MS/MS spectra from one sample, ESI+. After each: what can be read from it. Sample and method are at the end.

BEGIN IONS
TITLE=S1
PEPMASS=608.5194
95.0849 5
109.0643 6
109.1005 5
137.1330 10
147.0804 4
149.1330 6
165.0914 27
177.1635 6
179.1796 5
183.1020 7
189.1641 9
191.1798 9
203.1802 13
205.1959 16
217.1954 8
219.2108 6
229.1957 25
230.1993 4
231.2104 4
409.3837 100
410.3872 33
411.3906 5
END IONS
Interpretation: Unknown. Observed at 1192 s.

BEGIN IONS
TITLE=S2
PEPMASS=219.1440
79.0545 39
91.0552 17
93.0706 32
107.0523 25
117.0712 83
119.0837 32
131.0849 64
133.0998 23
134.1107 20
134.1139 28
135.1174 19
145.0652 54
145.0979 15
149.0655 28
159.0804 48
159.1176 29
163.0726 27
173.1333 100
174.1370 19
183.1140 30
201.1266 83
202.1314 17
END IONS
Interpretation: No annotation. Observed at 1195 s.

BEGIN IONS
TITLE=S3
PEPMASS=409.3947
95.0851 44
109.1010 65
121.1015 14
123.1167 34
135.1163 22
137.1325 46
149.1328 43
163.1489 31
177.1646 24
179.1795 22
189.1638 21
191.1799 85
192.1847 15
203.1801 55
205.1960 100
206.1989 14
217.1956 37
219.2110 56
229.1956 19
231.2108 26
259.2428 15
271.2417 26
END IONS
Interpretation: No annotation. Observed at 1196 s.

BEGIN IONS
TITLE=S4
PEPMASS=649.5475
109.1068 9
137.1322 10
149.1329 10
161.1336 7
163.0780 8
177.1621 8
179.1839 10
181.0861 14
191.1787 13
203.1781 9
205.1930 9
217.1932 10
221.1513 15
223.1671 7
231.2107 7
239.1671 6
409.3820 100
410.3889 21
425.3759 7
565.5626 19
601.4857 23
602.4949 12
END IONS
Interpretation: No confident match or formula. Observed at 1197 s.

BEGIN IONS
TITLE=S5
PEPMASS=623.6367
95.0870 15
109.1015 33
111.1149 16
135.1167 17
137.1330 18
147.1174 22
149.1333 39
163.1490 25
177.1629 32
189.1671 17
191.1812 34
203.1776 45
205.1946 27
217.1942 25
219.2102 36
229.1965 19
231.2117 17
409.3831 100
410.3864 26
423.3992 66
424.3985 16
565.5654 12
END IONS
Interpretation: Fragments with one fitting formula: 111.1149 C8H15+, 109.1015 C8H13+, 95.0870 C7H11+. Observed at 1197 s.

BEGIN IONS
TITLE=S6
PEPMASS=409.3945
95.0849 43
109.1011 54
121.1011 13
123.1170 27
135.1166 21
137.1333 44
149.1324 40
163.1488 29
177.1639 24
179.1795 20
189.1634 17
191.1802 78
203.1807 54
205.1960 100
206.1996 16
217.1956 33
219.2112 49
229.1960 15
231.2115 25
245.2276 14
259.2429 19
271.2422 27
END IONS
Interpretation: Unassigned. Observed at 1198 s.

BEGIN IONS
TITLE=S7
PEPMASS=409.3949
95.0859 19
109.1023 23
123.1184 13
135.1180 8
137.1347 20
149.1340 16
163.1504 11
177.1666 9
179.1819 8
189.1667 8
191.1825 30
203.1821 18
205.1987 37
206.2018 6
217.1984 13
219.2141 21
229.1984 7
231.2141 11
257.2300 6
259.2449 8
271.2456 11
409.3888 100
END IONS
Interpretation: The ion at 205.1987 would be the monomer if this is a proton-bound dimer. Fragments with one fitting formula: 109.1023 C8H13+, 95.0859 C7H11+. Observed at 1199 s.

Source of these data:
Source: Euphorbia globosa
MS platform: Maxis II q-TOF
Preparation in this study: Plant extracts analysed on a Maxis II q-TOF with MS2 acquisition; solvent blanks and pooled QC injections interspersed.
Study: Various plant parts
Keywords: Euphorbia, LC-MS
